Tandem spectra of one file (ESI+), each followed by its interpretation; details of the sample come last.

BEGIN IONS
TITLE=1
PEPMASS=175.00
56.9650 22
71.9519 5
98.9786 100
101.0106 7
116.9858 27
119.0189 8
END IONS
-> Reads as inorganic or metal-containing ion. Confidence 0.80. It comes off at 4.9 min.

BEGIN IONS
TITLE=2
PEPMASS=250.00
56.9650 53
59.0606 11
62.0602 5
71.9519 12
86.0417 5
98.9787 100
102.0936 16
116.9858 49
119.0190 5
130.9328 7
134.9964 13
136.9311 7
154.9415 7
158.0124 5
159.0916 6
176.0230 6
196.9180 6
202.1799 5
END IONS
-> Reads as inorganic or metal-containing ion. Confidence 0.80. It comes off at 6.0 min.

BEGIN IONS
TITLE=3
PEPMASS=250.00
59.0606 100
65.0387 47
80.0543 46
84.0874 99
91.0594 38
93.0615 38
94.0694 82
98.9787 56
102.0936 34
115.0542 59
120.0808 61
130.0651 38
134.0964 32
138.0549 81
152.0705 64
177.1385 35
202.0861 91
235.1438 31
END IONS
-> Reads as inorganic or metal-containing ion. A better scan would help confirm this. Confidence 0.78. It comes off at 6.9 min.

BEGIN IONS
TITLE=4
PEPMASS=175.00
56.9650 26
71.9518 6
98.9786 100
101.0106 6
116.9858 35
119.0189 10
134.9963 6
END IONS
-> Reads as inorganic or metal-containing ion. Confidence 0.80. It comes off at 5.8 min.

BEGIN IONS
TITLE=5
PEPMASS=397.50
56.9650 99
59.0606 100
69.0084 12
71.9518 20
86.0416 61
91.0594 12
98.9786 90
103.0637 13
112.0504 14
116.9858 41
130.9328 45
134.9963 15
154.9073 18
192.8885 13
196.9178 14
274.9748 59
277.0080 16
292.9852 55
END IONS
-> Reads as inorganic or metal-containing ion. A better scan would help confirm this. Confidence 0.78. It comes off at 6.1 min.

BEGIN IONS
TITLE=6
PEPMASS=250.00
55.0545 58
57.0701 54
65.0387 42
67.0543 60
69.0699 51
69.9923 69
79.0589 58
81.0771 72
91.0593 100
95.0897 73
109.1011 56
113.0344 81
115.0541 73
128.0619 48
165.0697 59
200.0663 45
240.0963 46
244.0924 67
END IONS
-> Reads as siloxane background ion. A better scan would help confirm this. Confidence 0.93. It comes off at 16.1 min.

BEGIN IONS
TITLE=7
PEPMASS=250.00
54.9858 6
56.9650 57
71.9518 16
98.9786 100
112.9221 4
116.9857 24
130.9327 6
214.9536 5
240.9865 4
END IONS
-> Reads as inorganic or metal-containing ion. A better scan would help confirm this. Confidence 0.78. It comes off at 4.5 min.

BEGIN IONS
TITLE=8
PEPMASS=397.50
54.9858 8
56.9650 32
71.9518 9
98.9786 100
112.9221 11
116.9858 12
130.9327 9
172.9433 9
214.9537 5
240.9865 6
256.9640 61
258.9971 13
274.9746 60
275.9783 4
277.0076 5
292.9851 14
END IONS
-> Reads as inorganic or metal-containing ion. Confidence 0.80. It comes off at 4.2 min.

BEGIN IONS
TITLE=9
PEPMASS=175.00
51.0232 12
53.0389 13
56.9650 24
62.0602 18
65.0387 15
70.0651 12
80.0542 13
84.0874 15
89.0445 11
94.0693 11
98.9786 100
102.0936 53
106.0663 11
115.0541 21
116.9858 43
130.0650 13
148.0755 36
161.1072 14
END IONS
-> Reads as inorganic or metal-containing ion. A better scan would help confirm this. Confidence 0.78. It comes off at 6.6 min.

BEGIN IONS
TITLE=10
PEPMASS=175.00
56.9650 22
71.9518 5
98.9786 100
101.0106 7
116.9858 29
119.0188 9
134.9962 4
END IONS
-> Reads as inorganic or metal-containing ion. Confidence 0.80. It comes off at 5.4 min.

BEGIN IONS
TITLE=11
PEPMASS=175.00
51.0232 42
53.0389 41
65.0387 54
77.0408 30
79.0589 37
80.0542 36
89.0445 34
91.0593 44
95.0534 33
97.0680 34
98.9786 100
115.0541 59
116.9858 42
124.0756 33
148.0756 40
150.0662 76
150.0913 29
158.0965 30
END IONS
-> Reads as inorganic or metal-containing ion. A better scan would help confirm this. Confidence 0.78. It comes off at 7.4 min.

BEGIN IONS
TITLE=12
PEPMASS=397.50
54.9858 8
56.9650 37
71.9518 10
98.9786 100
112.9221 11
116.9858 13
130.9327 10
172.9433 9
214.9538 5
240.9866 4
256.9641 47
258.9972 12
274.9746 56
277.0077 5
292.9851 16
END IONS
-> Reads as inorganic or metal-containing ion. Confidence 0.80. It comes off at 4.8 min.

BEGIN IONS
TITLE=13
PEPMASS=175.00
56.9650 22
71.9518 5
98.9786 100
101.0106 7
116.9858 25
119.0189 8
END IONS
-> Reads as inorganic or metal-containing ion. Confidence 0.80. It comes off at 4.4 min.

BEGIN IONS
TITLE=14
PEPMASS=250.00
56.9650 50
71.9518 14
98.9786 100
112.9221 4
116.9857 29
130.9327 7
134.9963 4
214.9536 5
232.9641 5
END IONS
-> Reads as inorganic or metal-containing ion. A better scan would help confirm this. Confidence 0.78. It comes off at 5.3 min.

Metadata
Mass spectrometer: Q Exactive HF-X
Extract: water (water-soluble organic compounds)
Material: urban dust reference material
Run type: standard
Data set: MCOH LC-Orbitrap HRMS ESI+ WSOC Dataset
